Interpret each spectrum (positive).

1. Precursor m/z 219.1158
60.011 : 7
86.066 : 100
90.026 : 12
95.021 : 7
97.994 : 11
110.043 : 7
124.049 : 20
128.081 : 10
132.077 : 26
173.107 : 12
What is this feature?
No confident formula. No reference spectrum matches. Retention 0.6 min.

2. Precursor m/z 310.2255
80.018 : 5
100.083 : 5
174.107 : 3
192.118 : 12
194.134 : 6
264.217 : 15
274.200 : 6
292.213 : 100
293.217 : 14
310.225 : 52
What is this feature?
No confident formula. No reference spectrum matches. Retention 3.5 min.

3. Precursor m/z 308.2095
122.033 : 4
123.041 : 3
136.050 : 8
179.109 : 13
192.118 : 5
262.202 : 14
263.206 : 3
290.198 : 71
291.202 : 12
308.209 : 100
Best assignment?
Precursor loses H2O to 290.198. No confident formula. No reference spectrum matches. Retention 3.5 min.

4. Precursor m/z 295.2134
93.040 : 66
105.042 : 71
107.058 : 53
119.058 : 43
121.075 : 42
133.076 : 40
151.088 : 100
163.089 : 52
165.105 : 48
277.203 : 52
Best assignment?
Precursor loses H2O to 277.203. Low-mass fragments fit 133.076 C8H9N2+, 121.075 C7H9N2+. No confident formula. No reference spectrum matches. Retention 3.8 min.

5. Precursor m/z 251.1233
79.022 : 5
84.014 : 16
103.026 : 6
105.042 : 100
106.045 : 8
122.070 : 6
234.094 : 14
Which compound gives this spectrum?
Tentative formulas, best first: C9H19N2O6+, score 0.16. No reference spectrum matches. Retention 2.2 min.

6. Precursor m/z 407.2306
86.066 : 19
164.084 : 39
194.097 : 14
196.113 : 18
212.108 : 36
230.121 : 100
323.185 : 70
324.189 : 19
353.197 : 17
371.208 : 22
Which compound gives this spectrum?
Precursor loses 2 H2O to 371.208, 3 H2O to 353.197. No confident formula. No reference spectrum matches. Retention 2.4 min.

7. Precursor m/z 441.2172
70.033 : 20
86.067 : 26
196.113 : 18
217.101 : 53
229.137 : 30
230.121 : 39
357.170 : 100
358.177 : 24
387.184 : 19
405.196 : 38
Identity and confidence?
Precursor loses 2 H2O to 405.196, 3 H2O to 387.184. No confident formula. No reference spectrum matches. Retention 2.7 min.

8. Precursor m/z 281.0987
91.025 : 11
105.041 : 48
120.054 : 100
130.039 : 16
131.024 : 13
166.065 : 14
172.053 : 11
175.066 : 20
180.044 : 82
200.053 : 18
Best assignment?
Low-mass fragments fit 130.039 C7H4N3+. No confident formula. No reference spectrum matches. Retention 1.0 min.

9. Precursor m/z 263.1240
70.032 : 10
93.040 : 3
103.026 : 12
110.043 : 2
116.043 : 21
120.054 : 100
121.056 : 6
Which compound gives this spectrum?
Tentative formulas, best first: C10H19N2O6+, score 0.12. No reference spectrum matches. Retention 2.4 min.

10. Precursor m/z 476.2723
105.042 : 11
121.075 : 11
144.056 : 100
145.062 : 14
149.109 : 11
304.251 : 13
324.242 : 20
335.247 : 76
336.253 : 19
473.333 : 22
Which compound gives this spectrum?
No confident formula. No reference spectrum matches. Retention 4.2 min.

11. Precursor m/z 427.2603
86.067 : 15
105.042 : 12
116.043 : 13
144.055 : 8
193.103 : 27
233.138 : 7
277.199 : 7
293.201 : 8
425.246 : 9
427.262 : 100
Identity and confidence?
Low-mass fragments fit 144.055 C8H6N3+. No confident formula. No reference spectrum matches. Retention 3.7 min.

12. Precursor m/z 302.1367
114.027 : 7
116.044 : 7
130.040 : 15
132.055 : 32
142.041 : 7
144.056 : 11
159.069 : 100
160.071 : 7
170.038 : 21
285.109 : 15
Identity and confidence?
Precursor loses NH3 to 285.109. Low-mass fragments fit 132.055 C7H6N3+, 130.040 C7H4N3+. No confident formula. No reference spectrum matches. Retention 2.6 min.

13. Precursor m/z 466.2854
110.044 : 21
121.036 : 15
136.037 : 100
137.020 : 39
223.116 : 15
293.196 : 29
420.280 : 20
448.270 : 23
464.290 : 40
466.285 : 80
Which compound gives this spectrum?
Precursor loses CH2O2 to 420.280. No confident formula. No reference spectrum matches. Retention 3.7 min.

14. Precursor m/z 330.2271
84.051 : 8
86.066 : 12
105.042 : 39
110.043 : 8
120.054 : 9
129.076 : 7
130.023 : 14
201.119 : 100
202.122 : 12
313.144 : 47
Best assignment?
Tentative composition C17H32NO5+. A better scan would help confirm this. Much of the strong signal is not assigned to this ion. Retention 2.6 min.

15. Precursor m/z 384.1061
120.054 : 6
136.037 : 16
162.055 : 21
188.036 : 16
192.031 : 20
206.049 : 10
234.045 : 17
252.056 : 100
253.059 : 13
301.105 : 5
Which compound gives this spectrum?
Tentative formulas, best first: C16H22N3O4S2+, score 0.12. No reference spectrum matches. Retention 0.8 min.

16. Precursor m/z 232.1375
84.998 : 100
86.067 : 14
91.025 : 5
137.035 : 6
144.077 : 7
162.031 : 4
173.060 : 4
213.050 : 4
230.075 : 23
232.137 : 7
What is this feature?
Tentative formulas, best first: C11H22NO2S+, score 0.09. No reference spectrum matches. Retention 0.8 min.

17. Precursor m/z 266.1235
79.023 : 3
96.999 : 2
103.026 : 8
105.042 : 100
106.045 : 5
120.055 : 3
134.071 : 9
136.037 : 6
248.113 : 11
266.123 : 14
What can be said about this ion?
Precursor loses H2O to 248.113. Tentative formulas, best first: C10H20NO7+, score 0.85. The first would be C10H19NO7 as [M+H]+. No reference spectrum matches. Retention 0.9 min.

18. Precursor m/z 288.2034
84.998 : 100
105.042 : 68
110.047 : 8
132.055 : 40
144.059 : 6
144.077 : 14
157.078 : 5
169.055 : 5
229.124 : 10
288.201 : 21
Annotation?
Low-mass fragments fit 144.077 C5H10N3O2+. No confident formula. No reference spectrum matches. Retention 3.5 min.

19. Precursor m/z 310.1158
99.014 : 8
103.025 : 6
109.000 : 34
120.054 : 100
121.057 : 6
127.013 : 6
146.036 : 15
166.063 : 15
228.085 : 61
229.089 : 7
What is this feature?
No confident formula. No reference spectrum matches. Retention 2.9 min.

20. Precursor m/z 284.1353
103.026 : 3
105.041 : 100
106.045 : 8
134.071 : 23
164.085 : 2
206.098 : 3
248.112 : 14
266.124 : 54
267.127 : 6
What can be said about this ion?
Precursor loses H2O to 266.124. Tentative formulas, best first: C10H22NO8+, score 0.69; C11H18N5O4+, score 0.29. The first would be C10H21NO8 as [M+H]+. If C10H22NO8+: fragments: 266.124 C10H20NO7+, 248.112 C10H18NO6+. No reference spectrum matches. Retention 0.8 min.

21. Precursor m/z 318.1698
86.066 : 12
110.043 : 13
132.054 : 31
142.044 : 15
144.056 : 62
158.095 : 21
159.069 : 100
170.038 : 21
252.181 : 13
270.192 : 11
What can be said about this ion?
Tentative composition C18H24NO4+. A better scan would help confirm this. Retention 3.0 min.

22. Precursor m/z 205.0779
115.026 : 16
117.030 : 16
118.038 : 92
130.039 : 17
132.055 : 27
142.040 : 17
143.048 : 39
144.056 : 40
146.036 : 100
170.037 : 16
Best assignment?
No confident formula. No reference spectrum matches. Retention 1.0 min.

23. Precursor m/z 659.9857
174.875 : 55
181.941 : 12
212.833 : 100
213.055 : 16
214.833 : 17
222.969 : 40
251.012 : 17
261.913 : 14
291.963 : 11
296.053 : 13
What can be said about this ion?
Likely inorganic or metal-containing ion. Estimated probability 0.65. Retention 0.3 min.

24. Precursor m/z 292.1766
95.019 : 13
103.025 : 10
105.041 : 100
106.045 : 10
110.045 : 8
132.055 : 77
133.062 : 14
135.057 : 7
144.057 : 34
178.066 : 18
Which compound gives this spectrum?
Low-mass fragments fit 132.055 C7H6N3+. No confident formula. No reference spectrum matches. Retention 3.5 min.

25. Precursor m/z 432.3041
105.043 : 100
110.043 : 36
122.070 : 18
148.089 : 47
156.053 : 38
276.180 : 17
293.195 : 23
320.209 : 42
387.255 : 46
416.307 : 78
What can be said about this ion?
No confident formula. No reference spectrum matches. Retention 4.1 min.

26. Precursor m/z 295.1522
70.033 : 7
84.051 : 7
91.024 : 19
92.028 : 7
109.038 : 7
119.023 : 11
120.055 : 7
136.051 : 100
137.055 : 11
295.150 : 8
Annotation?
No confident formula. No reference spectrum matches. Retention 2.2 min.

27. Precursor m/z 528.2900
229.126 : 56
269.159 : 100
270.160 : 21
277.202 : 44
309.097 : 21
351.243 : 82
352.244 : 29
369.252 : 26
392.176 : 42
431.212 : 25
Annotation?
No confident formula. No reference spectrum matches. Retention 3.4 min.

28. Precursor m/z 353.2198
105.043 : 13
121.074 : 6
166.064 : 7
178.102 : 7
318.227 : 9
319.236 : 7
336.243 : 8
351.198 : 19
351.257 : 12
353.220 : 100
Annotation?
Tentative composition C20H30N2NaO2+. A better scan would help confirm this. Retention 4.0 min.

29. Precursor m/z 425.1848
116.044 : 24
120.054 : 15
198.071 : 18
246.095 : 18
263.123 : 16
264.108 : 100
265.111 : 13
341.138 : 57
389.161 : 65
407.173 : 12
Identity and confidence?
Precursor loses H2O to 407.173, 2 H2O to 389.161. No confident formula. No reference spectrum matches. Retention 2.5 min.

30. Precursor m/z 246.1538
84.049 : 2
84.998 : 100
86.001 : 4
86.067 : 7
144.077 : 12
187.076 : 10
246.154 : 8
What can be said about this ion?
Tentative formulas, best first: C12H24NO2S+, score 0.15. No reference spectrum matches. Retention 1.9 min.

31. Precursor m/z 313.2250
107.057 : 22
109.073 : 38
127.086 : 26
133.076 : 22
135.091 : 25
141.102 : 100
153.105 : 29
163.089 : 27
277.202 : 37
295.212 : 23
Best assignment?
Low-mass fragments fit 141.102 C7H13N2O+, 135.091 C8H11N2+, 133.076 C8H9N2+. No confident formula. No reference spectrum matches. Retention 4.1 min.

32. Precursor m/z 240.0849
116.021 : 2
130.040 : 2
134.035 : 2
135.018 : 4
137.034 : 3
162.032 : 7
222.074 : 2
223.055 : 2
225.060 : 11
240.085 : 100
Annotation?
Precursor loses H2O to 222.074. Low-mass fragments fit 130.040 C7H4N3+. No confident formula. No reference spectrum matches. Retention 2.4 min.

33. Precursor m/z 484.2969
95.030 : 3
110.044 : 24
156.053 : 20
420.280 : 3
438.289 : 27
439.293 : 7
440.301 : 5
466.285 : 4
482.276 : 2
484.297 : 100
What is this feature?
Precursor loses H2O to 466.285, CH2O2 to 438.289, CH2O2 + H2O to 420.280. No confident formula. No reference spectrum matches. Retention 3.2 min.

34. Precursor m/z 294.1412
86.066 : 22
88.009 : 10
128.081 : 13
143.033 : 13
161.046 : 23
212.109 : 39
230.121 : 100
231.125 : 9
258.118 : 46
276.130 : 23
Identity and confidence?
Precursor loses H2O to 276.130. Low-mass fragments fit 128.081 C5H10N3O+. No confident formula. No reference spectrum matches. Retention 0.4 min.

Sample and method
Source: Leratiomyces ceres
Instrument: impact HD
Extract: methanol
Setting: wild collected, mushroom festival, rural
Material: mushroom fruiting body tissue
Study: Mount Pisgah Mushrooms 2019 Samples
Keywords: Mushrooms, Mount Pisgah
